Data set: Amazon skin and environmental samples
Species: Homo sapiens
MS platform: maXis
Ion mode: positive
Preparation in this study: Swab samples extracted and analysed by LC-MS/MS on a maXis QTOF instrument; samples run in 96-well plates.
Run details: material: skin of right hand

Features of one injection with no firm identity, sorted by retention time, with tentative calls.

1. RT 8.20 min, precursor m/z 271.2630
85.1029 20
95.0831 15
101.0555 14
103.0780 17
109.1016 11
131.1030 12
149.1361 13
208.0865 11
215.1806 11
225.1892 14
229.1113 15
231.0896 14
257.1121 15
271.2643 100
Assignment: C17H35O2+; most likely C17H34O2 as [M+H]+. No structure assigned. Much of the strong signal is not assigned to this ion.

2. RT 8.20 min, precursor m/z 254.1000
87.0444 10 C4H7O2+
111.1231 7
115.0765 7
120.0796 7
128.9855 8
158.0818 6 C7H12NO3+ (loss of C3H5NaO2)
159.1183 8
163.0696 8
172.0961 64 C8H14NO3+ (loss of C2H3NaO2)
189.9977 8
194.0790 16 C8H13NNaO3+ (loss of C2H4O2)
211.1028 7
215.1136 7
254.1002 100 precursor
Assignment: Best ion formula, uncertain: C10H17NNaO5+.
Candidates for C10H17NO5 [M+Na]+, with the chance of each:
  0.46 2-[acetyl(2-acetyloxyethyl)amino]ethyl acetate, CC(=O)OCCN(CCOC(C)=O)C(C)=O
  0.54 not listed

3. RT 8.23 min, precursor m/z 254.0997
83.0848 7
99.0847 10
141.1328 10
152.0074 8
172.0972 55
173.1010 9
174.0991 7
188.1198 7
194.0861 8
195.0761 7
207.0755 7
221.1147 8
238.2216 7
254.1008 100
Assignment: Best ion formula, uncertain: C10H17NNaO5+. This scan alone may not settle the call.

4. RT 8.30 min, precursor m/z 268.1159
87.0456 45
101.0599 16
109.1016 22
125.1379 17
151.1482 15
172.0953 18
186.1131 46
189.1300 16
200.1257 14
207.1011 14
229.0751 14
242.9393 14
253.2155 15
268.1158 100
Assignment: Best ion formula, uncertain: C11H19NNaO5+.

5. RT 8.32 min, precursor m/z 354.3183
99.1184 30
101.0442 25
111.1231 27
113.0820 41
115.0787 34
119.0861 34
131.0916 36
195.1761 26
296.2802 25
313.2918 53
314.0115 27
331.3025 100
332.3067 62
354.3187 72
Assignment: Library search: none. Formula: undetermined. Fragments with one fitting formula: 119.0861 C9H11+.

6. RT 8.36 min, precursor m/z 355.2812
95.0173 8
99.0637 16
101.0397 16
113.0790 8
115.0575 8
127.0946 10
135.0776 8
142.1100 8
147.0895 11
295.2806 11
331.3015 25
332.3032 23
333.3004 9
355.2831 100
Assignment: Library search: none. Formula: undetermined. Fragments with one fitting formula: 101.0397 C8H5+.

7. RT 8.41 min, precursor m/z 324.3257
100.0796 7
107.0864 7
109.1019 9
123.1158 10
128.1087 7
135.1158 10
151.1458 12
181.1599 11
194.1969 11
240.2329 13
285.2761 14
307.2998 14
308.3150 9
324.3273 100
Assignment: Best ion formula, uncertain: C21H42NO+.

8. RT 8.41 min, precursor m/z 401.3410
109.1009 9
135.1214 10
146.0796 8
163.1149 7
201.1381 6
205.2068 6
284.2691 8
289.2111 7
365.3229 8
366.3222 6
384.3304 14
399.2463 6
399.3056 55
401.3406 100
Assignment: Best ion formula, uncertain: C27H45O2+.

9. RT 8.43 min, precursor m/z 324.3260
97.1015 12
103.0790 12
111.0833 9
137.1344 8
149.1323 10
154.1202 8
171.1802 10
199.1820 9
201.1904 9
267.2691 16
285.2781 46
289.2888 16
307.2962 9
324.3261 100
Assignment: Best ion formula, uncertain: C21H42NO+.

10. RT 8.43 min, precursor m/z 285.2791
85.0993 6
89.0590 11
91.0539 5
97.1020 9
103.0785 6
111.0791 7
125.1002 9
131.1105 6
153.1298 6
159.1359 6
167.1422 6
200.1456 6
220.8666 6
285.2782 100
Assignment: A weak lead: FA 17:0 methyl ester, C18H36O2, [M+H]+.

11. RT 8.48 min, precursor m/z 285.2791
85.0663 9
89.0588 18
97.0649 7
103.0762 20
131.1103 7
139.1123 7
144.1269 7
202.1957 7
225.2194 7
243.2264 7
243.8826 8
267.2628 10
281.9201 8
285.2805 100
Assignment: Composition C18H37O2+; not identified further.

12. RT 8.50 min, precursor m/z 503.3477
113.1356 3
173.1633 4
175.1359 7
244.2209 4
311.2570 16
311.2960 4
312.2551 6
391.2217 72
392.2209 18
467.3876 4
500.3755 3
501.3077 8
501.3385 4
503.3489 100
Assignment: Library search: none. Tentative formulas, best first: C29H47N2O5+ (42% of fragment height).

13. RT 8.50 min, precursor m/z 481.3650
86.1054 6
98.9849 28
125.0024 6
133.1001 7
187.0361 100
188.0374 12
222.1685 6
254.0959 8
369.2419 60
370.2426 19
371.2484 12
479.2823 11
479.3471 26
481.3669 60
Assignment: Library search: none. Tentative formulas, best first: C25H54O6P+ (50% of fragment height).

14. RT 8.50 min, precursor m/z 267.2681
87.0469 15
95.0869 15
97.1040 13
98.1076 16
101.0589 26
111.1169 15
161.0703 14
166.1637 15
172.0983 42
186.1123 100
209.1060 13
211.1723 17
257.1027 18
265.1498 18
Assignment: C18H35O+; most likely C18H34O as [M+H]+. No structure assigned. Much of the strong signal is not assigned to this ion.

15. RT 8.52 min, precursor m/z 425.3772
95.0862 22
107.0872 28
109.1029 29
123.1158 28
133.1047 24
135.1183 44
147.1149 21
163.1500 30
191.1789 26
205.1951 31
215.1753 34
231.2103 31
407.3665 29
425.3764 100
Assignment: Best ion formula, uncertain: C30H49O+. This scan alone may not settle the call. Much of the strong signal is not assigned to this ion.
